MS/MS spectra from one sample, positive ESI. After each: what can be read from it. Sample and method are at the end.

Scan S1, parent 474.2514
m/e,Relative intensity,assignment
81.0700,32,C6H9+
85.0648,27,C5H9O+
88.0393,36,C3H6NO2+
95.0854,23,C7H11+
99.0804,18,C6H11O+
102.0373,21,C4H8NS+
131.0162,20,C5H7O2S+
131.0855,32,C10H11+
132.0114,19,C4H6NO2S+
145.1010,24,C11H13+
148.0425,100,C5H10NO2S+
157.1011,21,C12H13+
159.1174,19,C12H15+
171.1166,24,C13H15+
197.1318,19,C15H17+
259.1692,19,C17H23O2+
281.1905,17,C20H25O+
297.1660,18,C20H25S+
299.1994,49,C20H27O2+
317.2113,29,C20H29O3+
438.2317,25,C23H36NO5S+ (2 H2O lost)
456.2409,74,C23H38NO6S+ (H2O lost)
Assignment: Ion C23H40NO7S+, likely [M+H]+ of C23H39NO7S; structure open. Confidence 0.79. Retention 3.2 min.

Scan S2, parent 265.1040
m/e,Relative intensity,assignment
59.0496,2,C3H7O+
81.0699,4,C6H9+
84.0445,3,
84.9597,2,
91.0542,3,C7H7+
93.0700,2,C7H9+
103.0542,2,C8H7+
105.0700,2,C8H9+
116.0702,2,
123.0803,3,C8H11O+
130.0499,12,
131.0491,35,C9H7O+
132.0524,5,
133.1012,2,C10H13+
136.0754,2,
144.9920,4,
147.0776,2,C8H12NaO+
163.0025,10,
201.0915,2,
205.0249,2,
205.0858,2,C12H13O3+ (H5NaO2 lost)
265.1042,100,C12H18NaO5+ (precursor)
Assignment: Ion C12H18NaO5+, likely [M+Na]+ of C12H18O5; structure open. This scan alone may not settle the call. Confidence 0.76. Retention 3.2 min.

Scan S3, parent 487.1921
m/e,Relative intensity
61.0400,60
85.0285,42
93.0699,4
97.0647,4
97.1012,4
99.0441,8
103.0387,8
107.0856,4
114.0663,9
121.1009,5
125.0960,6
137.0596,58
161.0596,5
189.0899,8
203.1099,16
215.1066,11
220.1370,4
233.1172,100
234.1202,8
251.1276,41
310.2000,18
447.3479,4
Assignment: By mass alone: 125.0960 C8H13O+, 114.0663 C4H8N3O+, 103.0387 C4H7O3+, 99.0441 C5H7O2+, 85.0285 C4H5O2+. Retention 3.2 min.

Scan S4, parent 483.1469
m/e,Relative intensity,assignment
114.0661,5,
119.0102,9,C5H4NaO2+
125.0959,6,C8H13O+
151.0754,10,C9H11O2+
180.1016,5,
203.1096,13,
235.1325,3,
253.1440,5,C14H21O4+
289.1044,5,C14H18NaO5+
307.1146,100,C14H20NaO6+
308.1178,6,
483.1462,24,C20H28NaO12+ (precursor)
Assignment: Ion C20H28NaO12+, likely [M+Na]+ of C20H28O12; structure open. Confidence 0.73. Retention 3.2 min.

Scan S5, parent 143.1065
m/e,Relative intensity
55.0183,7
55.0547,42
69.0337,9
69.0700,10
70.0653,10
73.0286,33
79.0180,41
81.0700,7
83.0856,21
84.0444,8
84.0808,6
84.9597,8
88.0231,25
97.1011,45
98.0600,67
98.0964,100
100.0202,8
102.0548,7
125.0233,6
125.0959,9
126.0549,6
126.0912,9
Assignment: Ion C8H15O2+, likely [M+H]+ of C8H14O2; structure open. Much of the strong signal is not assigned to this ion. Retention 3.3 min.

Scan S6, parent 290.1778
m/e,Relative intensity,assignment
67.0545,22,C5H7+
81.0700,42,C6H9+
93.0698,30,C7H9+
95.0855,26,C7H11+
107.0855,23,C8H11+
109.1011,28,C8H13+
122.0269,30,
123.1165,32,C9H15+
130.0497,18,
133.1011,31,C10H13+
135.1167,58,C10H15+
159.1169,20,C12H15+
177.1273,27,C12H17O+
191.1062,32,
193.1222,36,C12H17O2+ (C2H11NOS lost)
195.1374,20,C12H19O2+ (C2H9NOS lost)
209.1171,19,
211.1327,100,C12H19O3+ (C2H9NS lost)
212.1360,24,
253.1431,23,
271.1541,30,
273.1513,40,C14H25O3S+ (NH3 lost)
Assignment: The ion is C14H28NO3S+. This scan alone may not settle the call. Confidence 0.90. Retention 3.3 min.

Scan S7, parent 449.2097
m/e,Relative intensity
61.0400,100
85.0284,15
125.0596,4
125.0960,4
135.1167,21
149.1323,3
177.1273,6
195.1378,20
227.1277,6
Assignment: Formula candidates: C23H33N2O5S+ 0.59. The first would be C23H32N2O5S as [M+H]+. If C23H33N2O5S+: fragments: 227.1277 C12H19O4+, 195.1378 C12H19O2+, 177.1273 C12H17O+, 135.1167 C10H15+, 125.0960 C8H13O+, 85.0284 C4H5O2+. Retention 3.3 min.

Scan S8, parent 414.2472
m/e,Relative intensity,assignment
59.0496,9,C3H7O+
60.0812,8,C3H10N+
81.0700,4,
85.0284,36,C4H5O2+
87.0440,6,C4H7O2+
89.0597,5,C4H9O2+
95.0854,4,C7H11+
103.0389,100,C4H7O3+
105.0698,4,
107.0701,7,C4H11O3+
119.0703,6,C5H11O3+
122.0270,5,
133.1013,4,C10H13+
144.1017,4,
145.1012,4,C11H13+
147.0651,25,C6H11O4+
147.1167,5,C11H15+
171.1168,7,C13H15+
189.1274,4,C13H17O+
205.1065,8,C9H17O5+
225.1482,6,C13H21O3+
414.2481,32,C21H36NO7+ (precursor)
Assignment: The ion is C21H36NO7+. This scan alone may not settle the call. Confidence 0.93. Retention 3.4 min.

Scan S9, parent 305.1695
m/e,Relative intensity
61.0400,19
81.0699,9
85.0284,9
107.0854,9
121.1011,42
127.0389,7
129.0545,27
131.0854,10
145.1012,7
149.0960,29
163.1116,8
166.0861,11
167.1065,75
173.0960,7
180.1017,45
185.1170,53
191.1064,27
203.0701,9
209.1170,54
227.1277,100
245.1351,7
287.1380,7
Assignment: By mass alone: 163.1116 C11H15O+, 149.0960 C10H13O+, 145.1012 C11H13+, 131.0854 C10H11+, 129.0545 C6H9O3+, 127.0389 C6H7O3+, 121.1011 C9H13+, 107.0854 C8H11+, 85.0284 C4H5O2+, 81.0699 C6H9+. Formula candidates: C13H25N2O6+ 0.28. Retention 3.4 min.

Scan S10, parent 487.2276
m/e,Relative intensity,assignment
61.0400,45,
85.0284,13,C4H5O2+
127.0752,3,
137.0596,16,C8H9O2+
151.0753,100,C9H11O2+
152.0784,4,
175.0750,7,C11H11O2+
247.1325,31,C15H19O3+
251.1301,7,
265.1429,24,C15H21O4+
Assignment: Best ion formula, uncertain: C22H35N2O10+. Another ion of the same compound would help confirm this. Confidence 0.57. Retention 3.4 min.

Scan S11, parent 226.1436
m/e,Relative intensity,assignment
57.0703,10,C4H9+
67.0544,2,
72.0809,7,C4H10N+
74.0966,5,C4H12N+
79.0543,13,C6H7+
81.0699,10,C6H9+
83.0491,3,C5H7O+
86.0236,21,C3H4NO2+
95.0490,6,C6H7O+
107.0490,25,C7H7O+
109.0647,10,C7H9O+
121.1011,2,
135.0439,68,
136.0473,2,
142.0861,51,C7H12NO2+ (C5H8O lost)
153.0545,5,C8H9O3+ (C4H11N lost)
166.1223,4,C10H16NO+ (C2H4O2 lost)
170.0811,3,
180.1381,4,C11H18NO+ (CH2O2 lost)
226.1436,100,C12H20NO3+ (precursor)
Assignment: The ion is C12H20NO3+. Confidence 0.99. Retention 3.4 min.

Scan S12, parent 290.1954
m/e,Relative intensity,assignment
67.0546,31,C5H7+
71.0494,29,C4H7O+
79.0543,35,C6H7+
81.0699,53,C6H9+
85.0284,40,C4H5O2+
93.0699,36,C7H9+
109.1012,63,C8H13+
119.0856,45,C9H11+
121.1013,32,C9H13+
122.0270,48,
123.1165,31,C9H15+
127.1118,31,C8H15O+
133.1009,49,C10H13+
135.1168,65,C10H15+
147.1168,51,C11H15+
149.1325,61,C11H17+
177.1273,63,C12H17O+
185.0995,49,
195.1379,59,C12H19O2+ (C2H9NO3 lost)
213.1476,31,C12H21O3+ (C2H7NO2 lost)
227.1096,40,
273.1517,100,
Assignment: Best ion formula, uncertain: C14H28NO5+. This scan alone may not settle the call. Confidence 0.73. Retention 3.4 min.

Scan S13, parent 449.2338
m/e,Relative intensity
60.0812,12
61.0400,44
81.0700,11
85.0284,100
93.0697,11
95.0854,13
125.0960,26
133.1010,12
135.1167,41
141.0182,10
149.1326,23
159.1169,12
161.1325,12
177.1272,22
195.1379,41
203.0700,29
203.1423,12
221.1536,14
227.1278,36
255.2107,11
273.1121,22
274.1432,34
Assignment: By mass alone: 161.1325 C12H17+, 159.1169 C12H15+, 149.1326 C11H17+, 135.1167 C10H15+, 133.1010 C10H13+, 125.0960 C8H13O+, 95.0854 C7H11+, 93.0697 C7H9+, 85.0284 C4H5O2+, 81.0700 C6H9+, 60.0812 C3H10N+. Possible markers: 85.0284 (the acylcarnitine marker). Retention 3.4 min.

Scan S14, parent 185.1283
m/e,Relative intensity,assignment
55.0547,4,
83.0856,5,C6H11+
84.9597,17,
93.0698,5,C7H9+ (C2H8N2O2 lost)
98.0600,8,C5H8NO+ (C4H9NO lost)
98.9865,3,
100.0756,7,C5H10NO+ (C4H7NO lost)
102.9701,4,
107.0855,6,C8H11+ (CH6N2O2 lost)
116.9969,5,
121.1011,9,
125.1072,26,C7H13N2+ (C2H4O2 lost)
126.0550,3,
126.0912,100,C7H12NO+ (C2H5NO lost)
127.0946,4,
135.0076,9,
143.1179,12,C7H15N2O+ (C2H2O lost)
149.0705,4,
163.0025,11,
167.0815,3,
185.1284,19,C9H17N2O2+ (precursor)
Assignment: Ion C9H17N2O2+, likely [M+H]+ of C9H16N2O2; structure open. Confidence 0.86. Retention 3.4 min.
Candidates for C9H16N2O2 [M+H]+, with the chance of each: N-[3-(2-oxopyrrolidin-1-yl)propyl]acetamide, CC(=O)NCCCN1CCCC1=O 26% | something else 74%

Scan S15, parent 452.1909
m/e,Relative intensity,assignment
85.0284,4,
86.0964,11,C5H12N+
122.0270,5,
123.0439,7,C7H7O2+
141.0182,4,C6H5O4+
226.1438,19,C12H20NO3+
227.1470,4,
276.1588,100,C16H22NO3+
277.1632,8,
Assignment: Ion C22H30NO9+, likely [M+H]+ of C22H29NO9; structure open. Confidence 0.76. Retention 3.4 min.

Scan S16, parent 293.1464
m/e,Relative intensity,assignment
81.0699,3,C6H9+
95.0854,2,C7H11+
97.0648,1,C6H9O+
123.0527,6,C4H8N2NaO+
124.0371,1,C4H7NNaO2+
135.1171,1,C10H15+
137.1322,1,C10H17+
151.0477,10,C5H8N2NaO2+
152.0317,12,C5H7NNaO3+
161.1329,2,C12H17+
169.0581,11,C5H10N2NaO3+
179.1430,1,C12H19O+
197.0805,2,C10H13O4+ (C3H9N2Na lost)
203.0699,4,
204.0742,1,
248.1254,2,C12H19NNaO3+ (CH3NO lost)
257.1563,1,
275.1341,1,
275.1674,1,
276.1198,15,C13H19NNaO4+ (NH3 lost)
277.1234,1,
293.1464,100,C13H22N2NaO4+ (precursor)
Assignment: Tentatively the lipid FA 8:1 amide of glutamine (C13H22N2O4, [M+Na]+). Confidence 0.55. Retention 3.4 min.

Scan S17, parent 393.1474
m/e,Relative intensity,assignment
86.0965,37,C5H12N+
88.0393,54,C3H6NO2+
95.0856,16,C7H11+
112.0758,16,C6H10NO+
141.0002,23,C6H5O2S+
147.1168,15,C11H15+
149.0234,30,C8H5O3+
150.0263,15,
165.1272,23,C11H17O+
179.0159,51,C9H7O2S+
183.1013,21,C10H15O3+
183.1373,13,C11H19O2+
187.0386,20,
189.0543,46,C11H9O3+
194.0273,16,C9H8NO2S+
219.0113,23,C11H7O3S+
221.0267,16,C11H9O3S+
262.0527,100,C13H12NO3S+
263.0338,24,
290.0475,14,C14H12NO4S+
308.0575,52,C14H14NO5S+ (C5H11N lost)
393.1468,35,C19H25N2O5S+ (precursor)
Assignment: Ion C19H25N2O5S+, likely [M+H]+ of C19H24N2O5S; structure open. Confidence 0.82. Retention 3.5 min.

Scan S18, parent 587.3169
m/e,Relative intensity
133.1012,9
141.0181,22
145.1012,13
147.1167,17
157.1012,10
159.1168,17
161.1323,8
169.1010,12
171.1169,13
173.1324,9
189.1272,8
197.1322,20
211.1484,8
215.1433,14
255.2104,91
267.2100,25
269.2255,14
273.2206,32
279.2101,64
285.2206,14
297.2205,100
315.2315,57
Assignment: By mass alone: 173.1324 C13H17+, 171.1169 C13H15+, 169.1010 C13H13+, 161.1323 C12H17+, 159.1168 C12H15+, 157.1012 C12H13+, 147.1167 C11H15+, 145.1012 C11H13+, 133.1012 C10H13+. Formula candidates: C28H47N2O11+ 0.30. Retention 3.5 min.

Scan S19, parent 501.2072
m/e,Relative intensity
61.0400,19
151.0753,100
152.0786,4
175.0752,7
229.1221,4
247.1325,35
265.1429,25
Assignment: Formula candidates: C22H33N2O11+ 0.55. If C22H33N2O11+: peaks explained: 265.1429 C15H21O4+, 247.1325 C15H19O3+, 175.0752 C11H11O2+, 151.0753 C9H11O2+. Retention 3.5 min.

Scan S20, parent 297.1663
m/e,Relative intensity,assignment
61.0400,37,
67.0544,4,C5H7+
72.0809,15,
81.0700,9,C6H9+
85.0284,60,C4H5O2+
93.0697,6,C7H9+
95.0854,11,C7H11+
105.0696,4,C8H9+
107.0854,5,C8H11+
109.1012,10,C8H13+
119.0854,5,C9H11+
121.1009,5,C9H13+
130.0495,5,
133.1013,5,C10H13+
145.1012,5,C11H13+
147.1162,5,C11H15+
171.1164,4,C13H15+
187.1478,4,
223.1691,4,C14H23O2+ (H3NaO3 lost)
239.1278,9,
279.1566,5,C14H24NaO4+ (H2O lost)
297.1665,100,C14H26NaO5+ (precursor)
Assignment: Ion C14H26NaO5+, likely [M+Na]+ of C14H26O5; structure open. Another ion of the same compound would help confirm this. Confidence 0.88. Retention 3.5 min.

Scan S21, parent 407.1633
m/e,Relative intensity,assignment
69.0708,7,C5H9+
81.0699,24,C6H9+
86.0964,17,C5H12N+
88.0393,14,C3H6NO2+
112.0756,15,C6H10NO+
135.1167,19,C10H15+
159.1167,6,C12H15+
177.1274,12,C12H17O+
189.0543,10,C11H9O3+
193.0318,7,C10H9O2S+
195.1378,16,C12H19O2+
203.0697,6,C12H11O3+
233.0265,100,C12H9O3S+
234.0300,6,
235.0422,12,C12H11O3S+
274.1432,19,C16H20NO3+
275.1461,5,
276.0680,8,C14H14NO3S+
294.0786,11,C14H16NO4S+
318.1154,9,C17H20NO3S+ (C3H7NO2 lost)
322.0739,17,C15H16NO5S+ (C5H11N lost)
407.1608,15,C20H27N2O5S+ (precursor)
Assignment: Ion C20H27N2O5S+, likely [M+H]+ of C20H26N2O5S; structure open. Class: Carboxylic acids and derivatives. This scan alone may not settle the call. Confidence 0.88. Retention 3.5 min.

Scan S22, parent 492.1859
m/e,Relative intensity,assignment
61.0400,63,
81.0699,21,C6H9+
95.0854,19,C7H11+
105.0698,13,C8H9+
107.0490,49,C7H7O+
107.0855,16,C8H11+
119.0854,17,C9H11+
133.0647,100,C9H9O+
141.0181,13,C6H5O4+
145.1011,18,C11H13+
149.0593,10,C9H9O2+
159.1167,11,C12H15+
161.1323,64,C12H17+
162.1355,14,
191.1794,12,C14H23+
201.1636,51,C15H21+
202.1668,17,
219.1743,46,C15H23O+
220.1777,14,
263.1062,27,C18H15O2+
281.1164,52,C18H17O3+
299.1269,75,C18H19O4+
Assignment: [M+NH4]+ of C24H26O10; a weak lead is Enterolactone 3''-glucuronide, O=C1OCC(Cc2cccc(OC3OC(C(=O)O)C(O)C(O)C3O)c2)C1Cc1cccc(O)c1 or something close to it. Class: Lignan glycosides. Confidence 0.50. Retention 3.5 min.
Candidates for C24H26O10 [M+NH4]+, with the chance of each: Enterolactone 3''-glucuronide, O=C1OCC(Cc2cccc(OC3OC(C(=O)O)C(O)C(O)C3O)c2)C1Cc1cccc(O)c1 7% | Enterolactone 3'-glucuronide, O=C1OCC(Cc2cccc(O)c2)C1Cc1cccc(OC2OC(C(=O)O)C(O)C(O)C2O)c1 7% | something else 86%

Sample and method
Organism: Homo sapiens
MS platform: Q Exactive
Sample: method: C18 RP-UHPLC, positive mode, Q Exactive; clinical group: no diabetes, overweight; material: urine
Title: IIN - Seed Urine Data
Accession: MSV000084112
